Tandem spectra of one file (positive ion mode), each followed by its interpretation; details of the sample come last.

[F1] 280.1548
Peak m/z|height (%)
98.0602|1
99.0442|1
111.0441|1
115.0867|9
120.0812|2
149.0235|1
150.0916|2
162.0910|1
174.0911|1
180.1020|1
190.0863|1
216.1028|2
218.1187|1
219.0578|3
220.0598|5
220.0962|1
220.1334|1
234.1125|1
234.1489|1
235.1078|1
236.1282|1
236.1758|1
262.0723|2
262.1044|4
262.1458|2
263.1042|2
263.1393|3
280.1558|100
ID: Tentative composition C15H22NO4+. This scan alone may not settle the call. Retention 1.2 min.

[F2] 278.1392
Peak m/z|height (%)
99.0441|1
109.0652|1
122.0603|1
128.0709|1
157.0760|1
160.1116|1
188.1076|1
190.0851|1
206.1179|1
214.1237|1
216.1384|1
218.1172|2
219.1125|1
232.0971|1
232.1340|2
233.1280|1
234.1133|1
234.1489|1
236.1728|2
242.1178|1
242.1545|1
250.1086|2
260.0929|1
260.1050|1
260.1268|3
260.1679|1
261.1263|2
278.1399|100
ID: Tentative composition C15H20NO4+. Retention 1.2 min.
Peaks:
- 278.1399 precursor
- 260.1050 C15H16O4+•
- 250.1086 C13H16NO4+ (loss of C2H4)
- 242.1178 C15H16NO2+ (loss of 2 H2O)
- 234.1489 C14H20NO2+ (loss of CO2)
- 234.1133 C13H16NO3+ (loss of C2H4O)
- 232.1340 C14H18NO2+ (loss of CH2O2)
- 232.0971 C13H14NO3+ (loss of C2H6O)
- 218.1172 C13H16NO2+ (loss of C2H4O2)
- 216.1384 C14H18NO+ (loss of CH2O3)
- 214.1237 C14H16NO+ (loss of CH2O2 + H2O)
- 206.1179 C12H16NO2+ (loss of C3H4O2)
- 188.1076 C12H14NO+ (loss of C3H6O3)
- 160.1116 C11H14N+
- 128.0709 C6H10NO2+
- 122.0603 C7H8NO+
- 109.0652 C7H9O+
- 99.0441 C5H7O2+

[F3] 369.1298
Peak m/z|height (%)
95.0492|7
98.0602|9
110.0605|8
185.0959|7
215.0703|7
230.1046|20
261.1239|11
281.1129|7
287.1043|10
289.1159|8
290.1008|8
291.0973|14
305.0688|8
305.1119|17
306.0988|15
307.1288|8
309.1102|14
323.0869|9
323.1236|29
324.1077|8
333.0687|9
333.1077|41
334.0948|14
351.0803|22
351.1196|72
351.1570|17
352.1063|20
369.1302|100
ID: Neutral losses: H2O to 351.1196, 2 H2O to 333.1077, CH2O2 to 323.1236, C2H6O to 323.0869. Candidate ion formulas, none certain: C16H21N2O8+ 0.95. If right, neutral C16H20N2O8, [M+H]+. Assuming C16H21N2O8+: fragments: 351.1196 C16H19N2O7+, 333.1077 C16H17N2O6+, 324.1077 C15H18NO7+, 323.1236 C15H19N2O6+, 323.0869 C14H15N2O7+, 307.1288 C15H19N2O5+, 291.0973 C14H15N2O5+, 281.1129 C13H17N2O5+, 261.1239 C14H17N2O3+, 215.0703 C13H11O3+, 185.0959 C13H13O+, 110.0605 C6H8NO+, 98.0602 C5H8NO+, 95.0492 C6H7O+. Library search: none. Retention 1.2 min.

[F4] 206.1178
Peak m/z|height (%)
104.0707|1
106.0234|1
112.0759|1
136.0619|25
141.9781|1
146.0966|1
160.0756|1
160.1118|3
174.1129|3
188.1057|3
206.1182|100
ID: Tentative composition C12H16NO2+. Retention 1.3 min.

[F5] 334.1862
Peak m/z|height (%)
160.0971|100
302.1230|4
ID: Low-mass fragments fit 160.0971 C7H14NO3+. Candidate ion formulas, none certain: C15H28NO7+ 0.58. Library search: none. Retention 1.2 min.

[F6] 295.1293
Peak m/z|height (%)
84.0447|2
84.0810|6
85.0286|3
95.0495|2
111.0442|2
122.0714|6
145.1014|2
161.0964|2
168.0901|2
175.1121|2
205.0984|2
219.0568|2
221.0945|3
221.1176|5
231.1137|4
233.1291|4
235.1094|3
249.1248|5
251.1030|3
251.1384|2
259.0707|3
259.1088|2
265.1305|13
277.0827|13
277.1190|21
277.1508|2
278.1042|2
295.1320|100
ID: Neutral losses: H2O to 277.1190, 2 H2O to 259.1088, CH2O2 to 249.1248, CH2O2 + H2O to 231.1137. Low-mass fragments fit 145.1014 C11H13+, 122.0714 C6H8N3+, 111.0442 C6H7O2+, 95.0495 C6H7O+, 85.0286 C4H5O2+, 84.0810 C5H10N+, 84.0447 C4H6NO+. Often a marker: 84.0810 (lysine or pipecolate immonium); isomers are possible. No confident formula. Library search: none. Retention 1.2 min.

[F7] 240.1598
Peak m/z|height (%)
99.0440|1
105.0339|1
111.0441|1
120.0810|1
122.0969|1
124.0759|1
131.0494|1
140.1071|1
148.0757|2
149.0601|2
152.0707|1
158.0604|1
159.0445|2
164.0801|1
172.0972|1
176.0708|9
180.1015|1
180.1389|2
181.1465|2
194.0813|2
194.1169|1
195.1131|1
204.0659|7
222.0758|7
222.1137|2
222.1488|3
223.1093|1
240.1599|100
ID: Tentative composition C13H22NO3+. This spectrum alone may not be enough to confirm it. Retention 1.2 min.

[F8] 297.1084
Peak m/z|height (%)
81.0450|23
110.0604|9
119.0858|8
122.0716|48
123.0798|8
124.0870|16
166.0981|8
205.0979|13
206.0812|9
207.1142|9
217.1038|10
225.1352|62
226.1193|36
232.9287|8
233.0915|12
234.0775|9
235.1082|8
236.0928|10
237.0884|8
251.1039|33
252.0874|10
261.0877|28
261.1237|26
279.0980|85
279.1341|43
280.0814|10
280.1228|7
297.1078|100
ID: Composition C13H17N2O6+; not identified further. Retention 1.3 min.

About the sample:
Source given for the study: environmental samples
Mass spectrometer: Q Exactive
Run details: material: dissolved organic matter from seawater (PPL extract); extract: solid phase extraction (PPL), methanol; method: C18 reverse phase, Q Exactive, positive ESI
Project: Lab ETNP 2017 and 2018
